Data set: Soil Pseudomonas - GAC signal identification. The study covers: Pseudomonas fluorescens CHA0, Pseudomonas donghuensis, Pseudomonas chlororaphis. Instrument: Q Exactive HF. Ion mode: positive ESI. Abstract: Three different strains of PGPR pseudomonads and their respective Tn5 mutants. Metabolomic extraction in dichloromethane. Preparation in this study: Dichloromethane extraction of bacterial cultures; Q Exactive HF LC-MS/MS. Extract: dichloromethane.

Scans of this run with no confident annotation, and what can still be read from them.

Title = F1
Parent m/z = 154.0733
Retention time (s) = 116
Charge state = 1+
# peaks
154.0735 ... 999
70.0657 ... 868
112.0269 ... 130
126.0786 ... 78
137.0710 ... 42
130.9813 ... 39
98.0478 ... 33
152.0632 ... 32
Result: Mass differences fit C3H6 to 112.0269.

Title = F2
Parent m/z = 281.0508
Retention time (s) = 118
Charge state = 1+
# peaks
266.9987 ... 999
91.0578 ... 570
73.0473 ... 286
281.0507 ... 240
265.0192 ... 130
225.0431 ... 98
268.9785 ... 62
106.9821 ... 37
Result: Likely siloxane background ion. Estimated probability 0.95.

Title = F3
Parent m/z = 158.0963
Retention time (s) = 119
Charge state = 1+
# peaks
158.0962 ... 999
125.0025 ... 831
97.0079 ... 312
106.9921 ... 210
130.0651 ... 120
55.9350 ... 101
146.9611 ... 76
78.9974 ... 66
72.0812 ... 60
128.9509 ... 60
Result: Mass differences fit C2H4 to 130.0651. Small ions: 130.0651 C9H8N+.

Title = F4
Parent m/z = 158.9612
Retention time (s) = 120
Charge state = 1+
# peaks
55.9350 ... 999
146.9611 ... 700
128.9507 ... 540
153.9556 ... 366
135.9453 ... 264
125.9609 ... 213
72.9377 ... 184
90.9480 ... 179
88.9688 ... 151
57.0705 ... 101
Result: Likely inorganic or metal-containing ion. Estimated probability 0.80.

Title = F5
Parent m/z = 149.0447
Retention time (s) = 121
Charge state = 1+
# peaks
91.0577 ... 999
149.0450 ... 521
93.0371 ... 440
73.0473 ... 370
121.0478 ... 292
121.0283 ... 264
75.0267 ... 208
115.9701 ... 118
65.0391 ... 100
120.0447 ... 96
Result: No confident match or formula.

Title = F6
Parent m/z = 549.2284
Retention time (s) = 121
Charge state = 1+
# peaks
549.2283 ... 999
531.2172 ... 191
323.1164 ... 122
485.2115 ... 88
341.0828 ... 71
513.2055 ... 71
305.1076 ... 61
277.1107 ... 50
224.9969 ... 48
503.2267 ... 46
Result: Unassigned.

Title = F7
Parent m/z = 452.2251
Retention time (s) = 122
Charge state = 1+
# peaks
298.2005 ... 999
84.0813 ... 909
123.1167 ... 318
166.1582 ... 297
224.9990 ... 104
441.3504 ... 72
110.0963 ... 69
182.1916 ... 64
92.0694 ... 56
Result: Ion formula probably C21H35NNaO8+.

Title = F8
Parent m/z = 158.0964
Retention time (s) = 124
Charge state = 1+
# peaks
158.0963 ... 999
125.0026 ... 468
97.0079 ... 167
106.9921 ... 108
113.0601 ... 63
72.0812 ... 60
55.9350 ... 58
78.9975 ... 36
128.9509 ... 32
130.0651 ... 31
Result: Small ions: 130.0651 C9H8N+.

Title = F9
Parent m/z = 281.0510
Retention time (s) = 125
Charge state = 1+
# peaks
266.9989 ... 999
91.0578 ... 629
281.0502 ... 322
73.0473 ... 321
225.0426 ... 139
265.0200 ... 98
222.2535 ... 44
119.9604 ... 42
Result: Likely siloxane background ion. Estimated probability 0.95.

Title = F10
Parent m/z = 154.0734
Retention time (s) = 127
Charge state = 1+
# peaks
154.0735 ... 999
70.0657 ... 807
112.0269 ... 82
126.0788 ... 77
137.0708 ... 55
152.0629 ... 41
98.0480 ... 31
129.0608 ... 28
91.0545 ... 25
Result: Mass differences fit C3H6 to 112.0269. Small ions: 137.0708 C7H9N2O+.

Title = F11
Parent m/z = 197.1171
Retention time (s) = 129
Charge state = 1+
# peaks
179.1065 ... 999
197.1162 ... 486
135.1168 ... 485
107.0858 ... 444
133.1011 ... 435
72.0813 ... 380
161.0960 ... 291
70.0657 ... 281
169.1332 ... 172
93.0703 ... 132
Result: Mass differences fit H2O to 179.1065, 2 H2O to 161.0960, CH2O2 + H2O to 133.1011. Small ions: 135.1168 C10H15+, 133.1011 C10H13+, 107.0858 C8H11+, 93.0703 C7H9+, 72.0813 C4H10N+.

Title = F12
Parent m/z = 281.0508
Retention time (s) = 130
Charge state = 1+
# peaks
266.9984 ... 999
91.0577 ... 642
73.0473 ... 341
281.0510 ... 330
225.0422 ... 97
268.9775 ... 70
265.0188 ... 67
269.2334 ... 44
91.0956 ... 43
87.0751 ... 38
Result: Likely siloxane background ion. Estimated probability 0.95.

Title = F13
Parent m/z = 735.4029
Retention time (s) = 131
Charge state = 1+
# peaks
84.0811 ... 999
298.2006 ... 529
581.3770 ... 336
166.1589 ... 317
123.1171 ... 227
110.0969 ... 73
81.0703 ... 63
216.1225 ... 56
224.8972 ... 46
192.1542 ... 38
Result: Small ions: 166.1589 C11H20N+, 123.1171 C9H15+, 110.0969 C7H12N+, 84.0811 C5H10N+, 81.0703 C6H9+.

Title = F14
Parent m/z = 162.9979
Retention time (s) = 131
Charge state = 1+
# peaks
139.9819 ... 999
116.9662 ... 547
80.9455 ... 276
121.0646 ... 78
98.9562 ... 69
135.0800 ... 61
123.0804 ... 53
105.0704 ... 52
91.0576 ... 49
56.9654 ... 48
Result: Likely inorganic or metal-containing ion. Estimated probability 0.80.

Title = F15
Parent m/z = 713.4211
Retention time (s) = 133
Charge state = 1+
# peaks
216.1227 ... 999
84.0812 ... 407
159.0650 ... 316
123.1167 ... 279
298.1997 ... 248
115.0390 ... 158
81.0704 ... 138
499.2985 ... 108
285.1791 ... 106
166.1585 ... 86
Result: Ion formula probably C36H61N2O12+. Estimated probability 0.67.
Fragment ions: 81.0704 C6H9+; 84.0812 C5H10N+; 115.0390 C5H7O3+; 123.1167 C9H15+; 159.0650 C7H11O4+; 166.1585 C11H20N+; 216.1227 C10H18NO4+

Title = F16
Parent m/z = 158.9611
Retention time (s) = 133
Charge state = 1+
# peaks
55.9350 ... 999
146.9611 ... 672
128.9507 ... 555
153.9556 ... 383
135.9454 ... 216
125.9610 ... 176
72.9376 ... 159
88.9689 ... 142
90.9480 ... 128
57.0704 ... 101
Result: Likely inorganic or metal-containing ion. Estimated probability 0.80.

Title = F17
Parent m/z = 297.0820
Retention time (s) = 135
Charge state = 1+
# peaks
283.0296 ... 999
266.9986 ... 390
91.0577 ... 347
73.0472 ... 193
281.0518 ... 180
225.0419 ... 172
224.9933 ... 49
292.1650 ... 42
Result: Probably not a sample metabolite as such: iron adduct ion, FeC10H25O4S+. Estimated probability 0.68.

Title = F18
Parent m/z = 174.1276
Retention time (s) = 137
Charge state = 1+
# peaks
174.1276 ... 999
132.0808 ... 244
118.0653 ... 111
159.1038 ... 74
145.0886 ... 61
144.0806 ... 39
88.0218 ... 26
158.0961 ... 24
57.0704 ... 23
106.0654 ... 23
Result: [M+H]+ of C12H15N; probably 2,2,4-Trimethyl-1,2-dihydroquinoline, CC1=CC(C)(C)Nc2ccccc21 or a near isomer. Class: Quinolines and derivatives. Estimated probability 0.86.
Candidates for C12H15N [M+H]+, with the chance of each: 2,2,4-Trimethyl-1,2-dihydroquinoline, CC1=CC(C)(C)Nc2ccccc21: 0.46; other: 0.54
Fragment ions: 57.0704 C4H9+ loss of C8H7N; 106.0654 C7H8N+ loss of C5H8; 118.0653 C8H8N+ loss of C4H8; 132.0808 C9H10N+ loss of C3H6; 144.0806 C10H10N+ loss of C2H6; 145.0886 C10H11N+•; 158.0961 C11H12N+ loss of CH4; 159.1038 C11H13N+•; 174.1276 precursor

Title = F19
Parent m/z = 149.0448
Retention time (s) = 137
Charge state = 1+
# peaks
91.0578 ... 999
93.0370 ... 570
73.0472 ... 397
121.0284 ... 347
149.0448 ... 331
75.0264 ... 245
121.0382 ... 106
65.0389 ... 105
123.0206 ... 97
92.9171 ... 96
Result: No confident match or formula.

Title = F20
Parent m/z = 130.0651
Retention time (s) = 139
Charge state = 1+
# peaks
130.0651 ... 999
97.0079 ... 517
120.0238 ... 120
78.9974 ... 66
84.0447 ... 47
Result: Ion formula C9H8N+; adduct and structure open.

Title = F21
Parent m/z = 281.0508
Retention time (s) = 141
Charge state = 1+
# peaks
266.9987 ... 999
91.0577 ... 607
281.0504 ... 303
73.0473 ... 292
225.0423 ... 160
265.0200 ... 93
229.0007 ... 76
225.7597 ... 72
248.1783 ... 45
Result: Likely siloxane background ion. Estimated probability 0.95.

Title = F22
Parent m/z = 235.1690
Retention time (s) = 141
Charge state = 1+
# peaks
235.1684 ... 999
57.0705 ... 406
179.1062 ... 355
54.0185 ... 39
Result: [M+H]+ of C15H22O2; probably 3,5-Ditert-butyl-4-hydroxybenzaldehyde, CC(C)(C)c1cc(C=O)cc(C(C)(C)C)c1O or a near isomer. Estimated probability 0.84.
Candidates for C15H22O2 [M+H]+, with the chance of each: 3,5-Ditert-butyl-4-hydroxybenzaldehyde, CC(C)(C)c1cc(C=O)cc(C(C)(C)C)c1O: 0.48; 3,5-Di-tert-butylsalicylaldehyde, CC(C)(C)c1cc(C=O)c(O)c(C(C)(C)C)c1: 0.12; other: 0.40
Fragment ions: 57.0705 C4H9+ loss of C11H14O2; 179.1062 C11H15O2+ loss of C4H8; 235.1684 precursor

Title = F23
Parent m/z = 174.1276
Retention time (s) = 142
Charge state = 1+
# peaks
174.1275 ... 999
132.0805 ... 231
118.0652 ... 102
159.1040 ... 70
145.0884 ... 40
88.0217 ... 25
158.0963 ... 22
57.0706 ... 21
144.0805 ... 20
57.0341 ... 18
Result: Likely 2,2,4-Trimethyl-1,2-dihydroquinoline, CC1=CC(C)(C)Nc2ccccc21 (C12H15N, [M+H]+). Class: Quinolines and derivatives. This scan alone may not settle the call. Estimated probability 0.87.
Candidates for C12H15N [M+H]+, with the chance of each: 2,2,4-Trimethyl-1,2-dihydroquinoline, CC1=CC(C)(C)Nc2ccccc21: 0.87; other: 0.13
Fragment ions: 57.0706 C4H9+ loss of C8H7N; 118.0652 C8H8N+ loss of C4H8; 132.0805 C9H10N+ loss of C3H6; 144.0805 C10H10N+ loss of C2H6; 145.0884 C10H11N+•; 158.0963 C11H12N+ loss of CH4; 159.1040 C11H13N+•; 174.1275 precursor

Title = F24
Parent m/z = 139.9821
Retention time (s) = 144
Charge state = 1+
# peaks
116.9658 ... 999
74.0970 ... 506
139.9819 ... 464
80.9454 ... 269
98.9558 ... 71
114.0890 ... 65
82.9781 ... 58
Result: Likely inorganic or metal-containing ion. Estimated probability 0.80.

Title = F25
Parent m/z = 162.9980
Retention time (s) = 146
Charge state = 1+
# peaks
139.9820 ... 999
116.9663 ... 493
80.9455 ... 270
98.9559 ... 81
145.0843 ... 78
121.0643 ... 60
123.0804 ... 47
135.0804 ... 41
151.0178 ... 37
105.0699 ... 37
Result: Likely inorganic or metal-containing ion. Estimated probability 0.80.

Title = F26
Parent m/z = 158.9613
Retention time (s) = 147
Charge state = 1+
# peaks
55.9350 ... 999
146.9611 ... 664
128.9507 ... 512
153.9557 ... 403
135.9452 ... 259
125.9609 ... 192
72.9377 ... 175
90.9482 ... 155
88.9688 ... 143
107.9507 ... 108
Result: Likely inorganic or metal-containing ion. Estimated probability 0.80.

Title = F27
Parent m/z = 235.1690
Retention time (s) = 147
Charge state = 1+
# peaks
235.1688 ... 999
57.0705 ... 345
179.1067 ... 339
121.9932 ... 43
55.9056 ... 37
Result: Tentatively 3,5-Ditert-butyl-4-hydroxybenzaldehyde, CC(C)(C)c1cc(C=O)cc(C(C)(C)C)c1O or a related isomer (C15H22O2, [M+H]+). Estimated probability 0.52.
Candidates for C15H22O2 [M+H]+, with the chance of each: 3,5-Ditert-butyl-4-hydroxybenzaldehyde, CC(C)(C)c1cc(C=O)cc(C(C)(C)C)c1O: 0.47; 3,5-Di-tert-butylsalicylaldehyde, CC(C)(C)c1cc(C=O)c(O)c(C(C)(C)C)c1: 0.08; other: 0.45
Fragment ions: 57.0705 C4H9+ loss of C11H14O2; 179.1067 C11H15O2+ loss of C4H8; 235.1688 precursor

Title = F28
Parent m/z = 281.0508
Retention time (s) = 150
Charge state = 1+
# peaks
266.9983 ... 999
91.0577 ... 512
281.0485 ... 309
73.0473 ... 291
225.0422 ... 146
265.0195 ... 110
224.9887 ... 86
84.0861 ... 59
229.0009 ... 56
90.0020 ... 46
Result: Likely siloxane background ion. Estimated probability 0.95.

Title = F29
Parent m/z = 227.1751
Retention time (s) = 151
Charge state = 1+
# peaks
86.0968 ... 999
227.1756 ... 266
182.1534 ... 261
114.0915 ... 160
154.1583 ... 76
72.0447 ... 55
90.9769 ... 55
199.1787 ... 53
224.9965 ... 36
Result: Tentatively Cyclo(L-leucyl-leucyl), CC(C)CC1NC(=O)C(CC(C)C)NC1=O or a related isomer (C12H22N2O2, [M+H]+). Class: Carboxylic acids and derivatives. Estimated probability 0.50.
Candidates for C12H22N2O2 [M+H]+, with the chance of each: Cyclo(L-leucyl-leucyl), CC(C)CC1NC(=O)C(CC(C)C)NC1=O: 0.50; Cyclo-(Leu-Ile), CCC(C)C1N=C(O)C(CC(C)C)N=C1O: 0.04; other: 0.46
Fragment ions: 72.0447 C3H6NO+ loss of C9H17NO; 86.0968 C5H12N+ loss of C7H11NO2; 114.0915 C6H12NO+ loss of C6H11NO; 154.1583 C10H20N+ loss of C2H3NO2; 182.1534 C11H20NO+ loss of CH3NO; 227.1756 precursor

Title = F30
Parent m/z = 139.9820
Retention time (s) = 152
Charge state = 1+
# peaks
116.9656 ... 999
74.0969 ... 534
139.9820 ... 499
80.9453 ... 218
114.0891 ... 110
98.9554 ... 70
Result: Likely inorganic or metal-containing ion. Estimated probability 0.80.

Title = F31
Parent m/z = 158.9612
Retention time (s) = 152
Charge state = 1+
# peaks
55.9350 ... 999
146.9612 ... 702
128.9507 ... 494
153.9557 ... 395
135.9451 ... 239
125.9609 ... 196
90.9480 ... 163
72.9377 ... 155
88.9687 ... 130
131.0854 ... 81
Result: Likely inorganic or metal-containing ion. Estimated probability 0.80.

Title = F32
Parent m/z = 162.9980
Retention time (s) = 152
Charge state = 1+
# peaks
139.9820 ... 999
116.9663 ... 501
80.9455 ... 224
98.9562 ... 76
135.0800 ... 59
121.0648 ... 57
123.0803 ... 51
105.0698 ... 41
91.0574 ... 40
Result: Likely inorganic or metal-containing ion. Estimated probability 0.80.

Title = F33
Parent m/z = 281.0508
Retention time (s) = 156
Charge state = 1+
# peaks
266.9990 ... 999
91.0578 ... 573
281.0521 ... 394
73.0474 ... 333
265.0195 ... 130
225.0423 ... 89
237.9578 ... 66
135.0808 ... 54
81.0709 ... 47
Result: Likely siloxane background ion. Estimated probability 0.95.

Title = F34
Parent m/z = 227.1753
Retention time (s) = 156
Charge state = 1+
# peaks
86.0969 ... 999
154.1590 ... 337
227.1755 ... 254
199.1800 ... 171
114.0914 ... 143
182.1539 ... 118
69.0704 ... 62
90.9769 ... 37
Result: Tentatively Cyclo(L-leucyl-leucyl), CC(C)CC1NC(=O)C(CC(C)C)NC1=O or a related isomer (C12H22N2O2, [M+H]+). Class: Carboxylic acids and derivatives. Estimated probability 0.51.
Candidates for C12H22N2O2 [M+H]+, with the chance of each: Cyclo(L-leucyl-leucyl), CC(C)CC1NC(=O)C(CC(C)C)NC1=O: 0.51; Cyclo-(Leu-Ile), CCC(C)C1N=C(O)C(CC(C)C)N=C1O: 0.04; other: 0.45
Fragment ions: 69.0704 C5H9+ loss of C7H14N2O2; 86.0969 C5H12N+ loss of C7H11NO2; 114.0914 C6H12NO+ loss of C6H11NO; 154.1590 C10H20N+ loss of C2H3NO2; 182.1539 C11H20NO+ loss of CH3NO; 199.1800 C11H23N2O+ loss of CO; 227.1755 precursor
